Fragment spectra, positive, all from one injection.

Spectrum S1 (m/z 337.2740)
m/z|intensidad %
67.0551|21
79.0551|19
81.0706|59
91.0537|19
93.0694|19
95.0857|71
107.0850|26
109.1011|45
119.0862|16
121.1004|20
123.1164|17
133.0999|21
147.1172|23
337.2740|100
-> Ion C21H37O3+, likely [M+H-H2O]+ of C21H38O4; structure open. It comes off at 445 s.
Peak assignments: m/z 67.0551 C5H7+; m/z 79.0551 C6H7+; m/z 81.0706 C6H9+; m/z 91.0537 C7H7+; m/z 93.0694 C7H9+; m/z 95.0857 C7H11+; m/z 107.0850 C8H11+; m/z 109.1011 C8H13+; m/z 119.0862 C9H11+; m/z 121.1004 C9H13+; m/z 123.1164 C9H15+; m/z 147.1172 C11H15+ loss of C10H22O3; m/z 337.2740 precursor

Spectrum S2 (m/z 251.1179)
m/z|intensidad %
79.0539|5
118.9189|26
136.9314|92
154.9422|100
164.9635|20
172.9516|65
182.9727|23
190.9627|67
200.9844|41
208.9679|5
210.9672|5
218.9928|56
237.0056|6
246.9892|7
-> Likely inorganic or metal-containing ion. It comes off at 446 s.

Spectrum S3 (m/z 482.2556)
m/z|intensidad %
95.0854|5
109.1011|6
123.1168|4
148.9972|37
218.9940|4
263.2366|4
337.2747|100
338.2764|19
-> Fragments with one fitting formula: 109.1011 C8H13+, 95.0854 C7H11+. It comes off at 446 s.

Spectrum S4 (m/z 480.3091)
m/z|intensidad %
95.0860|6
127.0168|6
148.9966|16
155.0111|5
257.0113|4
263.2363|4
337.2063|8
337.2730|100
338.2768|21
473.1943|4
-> Best ion formula, uncertain: C23H47NO7P+. This scan alone may not settle the call. It comes off at 449 s.
Peak assignments: m/z 95.0860 C7H11+; m/z 155.0111 C3H8O5P+; m/z 263.2363 C18H31O+; m/z 337.2730 C21H37O3+ loss of C2H10NO4P

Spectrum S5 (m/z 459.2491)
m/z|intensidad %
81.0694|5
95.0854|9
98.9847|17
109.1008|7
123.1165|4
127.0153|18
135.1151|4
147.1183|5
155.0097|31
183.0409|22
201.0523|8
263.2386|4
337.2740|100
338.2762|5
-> Best ion formula, uncertain: C21H41NaO7P+. This scan alone may not settle the call. It comes off at 453 s.

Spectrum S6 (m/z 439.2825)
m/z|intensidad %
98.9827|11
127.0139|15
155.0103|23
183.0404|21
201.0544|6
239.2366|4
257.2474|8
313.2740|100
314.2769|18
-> [M+H]+ of C21H43O7P; a weak lead is CCCCCCCCCCCCCCCC(=O)OCC(O)COP(=O)(O)OCC or something close to it. Class: Glycerophospholipids. It comes off at 469 s.
Peak assignments: m/z 155.0103 C3H8O5P+; m/z 183.0404 C5H12O5P+; m/z 239.2366 C16H31O+; m/z 257.2474 C16H33O2+ loss of C5H11O5P; m/z 313.2740 C19H37O3+ loss of C2H7O4P
Ranked candidates for C21H43O7P [M+H]+: CCCCCCCCCCCCCCCC(=O)OCC(O)COP(=O)(O)OCC (0.69); CCCCCCCCCCCCCCCC(=O)OCC(O)COP(=O)(OC)OC (0.07); none of these (0.24)

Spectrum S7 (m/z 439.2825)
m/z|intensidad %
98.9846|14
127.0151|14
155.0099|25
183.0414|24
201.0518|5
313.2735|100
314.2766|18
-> [M+H]+ of C21H43O7P; a weak lead is CCCCCCCCCCCCCCCC(=O)OCC(O)COP(=O)(O)OCC or something close to it. It comes off at 470 s.
Peak assignments: m/z 98.9846 H4O4P+; m/z 127.0151 C2H8O4P+; m/z 155.0099 C3H8O5P+; m/z 183.0414 C5H12O5P+; m/z 201.0518 C5H14O6P+; m/z 313.2735 C19H37O3+ loss of C2H7O4P
Ranked candidates for C21H43O7P [M+H]+: CCCCCCCCCCCCCCCC(=O)OCC(O)COP(=O)(O)OCC (0.69); CCCCCCCCCCCCCCCC(=O)OCC(O)COP(=O)(OC)OC (0.07); none of these (0.24)

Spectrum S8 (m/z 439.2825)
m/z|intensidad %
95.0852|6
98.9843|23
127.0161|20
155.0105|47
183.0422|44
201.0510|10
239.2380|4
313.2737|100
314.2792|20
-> [M+H]+ of C21H43O7P; a weak lead is CCCCCCCCCCCCCCCC(=O)OCC(O)COP(=O)(O)OCC or something close to it. It comes off at 473 s.
Peak assignments: m/z 95.0852 C7H11+; m/z 98.9843 H4O4P+; m/z 127.0161 C2H8O4P+; m/z 155.0105 C3H8O5P+; m/z 183.0422 C5H12O5P+; m/z 201.0510 C5H14O6P+; m/z 313.2737 C19H37O3+ loss of C2H7O4P
Ranked candidates for C21H43O7P [M+H]+: CCCCCCCCCCCCCCCC(=O)OCC(O)COP(=O)(O)OCC (0.69); CCCCCCCCCCCCCCCC(=O)OCC(O)COP(=O)(OC)OC (0.07); none of these (0.24)

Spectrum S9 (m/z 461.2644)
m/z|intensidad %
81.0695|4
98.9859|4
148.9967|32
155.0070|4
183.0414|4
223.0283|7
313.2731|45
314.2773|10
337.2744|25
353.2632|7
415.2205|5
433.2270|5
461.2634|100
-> [M+Na]+ of C21H43O7P; a weak lead is CCCCCCCCCCCCCCCC(=O)OCC(O)COP(=O)(O)OCC or something close to it. It comes off at 473 s.
Peak assignments: m/z 81.0695 C6H9+; m/z 148.9967 C2H7NaO4P+; m/z 313.2731 C19H37O3+ loss of C2H6NaO4P; m/z 415.2205 C19H37NaO6P+ loss of C2H6O; m/z 461.2634 precursor
Ranked candidates for C21H43O7P [M+Na]+: CCCCCCCCCCCCCCCC(=O)OCC(O)COP(=O)(O)OCC (0.68); none of these (0.32)

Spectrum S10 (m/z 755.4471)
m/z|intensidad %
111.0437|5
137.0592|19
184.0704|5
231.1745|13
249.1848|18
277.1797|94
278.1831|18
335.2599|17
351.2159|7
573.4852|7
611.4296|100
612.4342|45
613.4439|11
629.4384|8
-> Formula candidates: C42H63N2O10+ 0.11. It comes off at 532 s.

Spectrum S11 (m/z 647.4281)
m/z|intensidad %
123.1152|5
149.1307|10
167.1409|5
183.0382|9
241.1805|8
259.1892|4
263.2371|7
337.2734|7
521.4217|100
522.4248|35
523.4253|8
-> Ion C34H64O9P+, likely [M+H]+ of C34H63O9P; structure open. It comes off at 542 s.
Peak assignments: m/z 241.1805 C14H25O3+; m/z 259.1892 C14H27O4+; m/z 263.2371 C18H31O+; m/z 337.2734 C21H37O3+; m/z 521.4217 C32H57O5+ loss of C2H7O4P
Ranked candidates for C34H63O9P [M+H]+: CCCCCC=CCC=CCCCCCCCC(=O)OC(COC(=O)CCCCCCCCCCO)COP(=O)(O)OCC (in silico) (0.11); CCCCCC=CCC=CCCCCCCCC(=O)OCC(COP(=O)(O)OCC)OC(=O)CCCCCCCCCCO (in silico) (0.05); none of these (0.84)

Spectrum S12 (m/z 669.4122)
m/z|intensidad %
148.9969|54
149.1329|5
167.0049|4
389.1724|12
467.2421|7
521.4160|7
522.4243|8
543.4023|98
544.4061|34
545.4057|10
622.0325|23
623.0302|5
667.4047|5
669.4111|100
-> Ion C34H63NaO9P+, likely [M+Na]+ of C34H63O9P; structure open. This ion alone may not settle the call. It comes off at 543 s.
Peak assignments: m/z 148.9969 C2H7NaO4P+; m/z 149.1329 C11H17+; m/z 389.1724 C18H30O7P+; m/z 467.2421 C21H40O9P+; m/z 521.4160 C30H58NaO5+ loss of C4H5O4P

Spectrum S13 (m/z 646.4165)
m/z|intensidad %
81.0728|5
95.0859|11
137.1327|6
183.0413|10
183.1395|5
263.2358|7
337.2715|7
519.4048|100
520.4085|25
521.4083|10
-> Fragments with one fitting formula: 137.1327 C10H17+, 95.0859 C7H11+. It comes off at 568 s.

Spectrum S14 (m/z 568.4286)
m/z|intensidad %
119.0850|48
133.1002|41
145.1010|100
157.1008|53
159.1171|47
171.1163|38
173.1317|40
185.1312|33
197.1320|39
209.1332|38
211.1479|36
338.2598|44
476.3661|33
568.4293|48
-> Fragments with one fitting formula: 173.1317 C13H17+, 171.1163 C13H15+, 159.1171 C12H15+, 157.1008 C12H13+, 145.1010 C11H13+, 133.1002 C10H13+, 119.0850 C9H11+. It comes off at 580 s.

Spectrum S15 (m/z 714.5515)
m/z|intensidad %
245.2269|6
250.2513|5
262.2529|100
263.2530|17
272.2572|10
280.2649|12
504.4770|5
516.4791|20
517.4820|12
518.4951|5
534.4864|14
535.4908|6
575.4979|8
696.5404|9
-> A weak lead: HexCer 34:2;O3, C40H75NO9, [M+H]+. It comes off at 599 s.
Peak assignments: m/z 245.2269 C18H29+; m/z 250.2513 C17H32N+; m/z 262.2529 C18H32N+; m/z 272.2572 C16H34NO2+; m/z 504.4770 C33H62NO2+; m/z 516.4791 C34H62NO2+ loss of C6H14O7; m/z 517.4820 C31H65O5+ loss of C9H11NO4; m/z 518.4951 C34H64NO2+ loss of C6H12O7; m/z 534.4864 C34H64NO3+ loss of C6H12O6; m/z 696.5404 C40H74NO8+ loss of H2O

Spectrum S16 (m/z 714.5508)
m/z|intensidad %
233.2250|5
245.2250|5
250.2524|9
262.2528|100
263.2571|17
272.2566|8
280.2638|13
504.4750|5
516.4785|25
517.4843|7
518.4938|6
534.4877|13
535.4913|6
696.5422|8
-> A weak lead: HexCer 34:2;O3, C40H75NO9, [M+H]+. It comes off at 600 s.
Peak assignments: m/z 233.2250 C17H29+; m/z 245.2250 C18H29+; m/z 250.2524 C17H32N+; m/z 262.2528 C18H32N+; m/z 272.2566 C16H34NO2+; m/z 280.2638 C18H34NO+; m/z 504.4750 C33H62NO2+; m/z 516.4785 C34H62NO2+ loss of C6H14O7; m/z 518.4938 C34H64NO2+ loss of C6H12O7; m/z 534.4877 C34H64NO3+ loss of C6H12O6; m/z 696.5422 C40H74NO8+ loss of H2O

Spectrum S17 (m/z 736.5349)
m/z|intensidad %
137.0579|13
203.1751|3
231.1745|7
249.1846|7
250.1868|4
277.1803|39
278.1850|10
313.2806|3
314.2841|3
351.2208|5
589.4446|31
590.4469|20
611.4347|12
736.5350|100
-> A weak lead: HexCer 34:2;O3, C40H75NO9, [M+Na]+. This ion alone may not settle the call. It comes off at 601 s.
Peak assignments: m/z 137.0579 C6H10NaO2+; m/z 231.1745 C16H23O+; m/z 249.1846 C16H25O2+; m/z 277.1803 C17H25O3+; m/z 314.2841 C22H36N+; m/z 589.4446 C34H62NaO6+ loss of C6H13NO3; m/z 736.5350 precursor

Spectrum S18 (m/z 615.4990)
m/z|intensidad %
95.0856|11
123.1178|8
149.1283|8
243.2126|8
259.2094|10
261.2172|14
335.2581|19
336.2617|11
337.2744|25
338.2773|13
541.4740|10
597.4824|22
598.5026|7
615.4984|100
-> Composition C39H67O5+; not identified further. This scan alone may not settle the call. It comes off at 628 s.

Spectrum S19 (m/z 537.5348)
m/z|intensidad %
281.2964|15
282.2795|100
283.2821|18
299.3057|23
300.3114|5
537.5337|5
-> [M+H]+ of C34H68N2O2; a weak lead is N-[2-(hexadecanoylamino)ethyl]hexadecanamide, CCCCCCCCCCCCCCCC(=O)NCCNC(=O)CCCCCCCCCCCCCCC or something close to it. It comes off at 718 s.
Peak assignments: m/z 282.2795 C18H36NO+; m/z 299.3057 C18H39N2O+; m/z 537.5337 precursor
Ranked candidates for C34H68N2O2 [M+H]+: N-[2-(hexadecanoylamino)ethyl]hexadecanamide, CCCCCCCCCCCCCCCC(=O)NCCNC(=O)CCCCCCCCCCCCCCC (0.68); none of these (0.32)

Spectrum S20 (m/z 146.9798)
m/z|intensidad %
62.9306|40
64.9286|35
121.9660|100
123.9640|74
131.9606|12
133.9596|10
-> Likely inorganic or metal-containing ion. It comes off at 789 s.

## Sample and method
Source given for the study: food metagenome
Instrument: maXis
Sample: material: Tomatoes_green_raw; method: C18 reverse phase UHPLC, ESI positive, Bruker maXis impact HD; extract: ethanol-water (19:1); setting: solid material, frozen; food category: food_source_plant
Project: GFOP - Food - Beverage - Data set 1
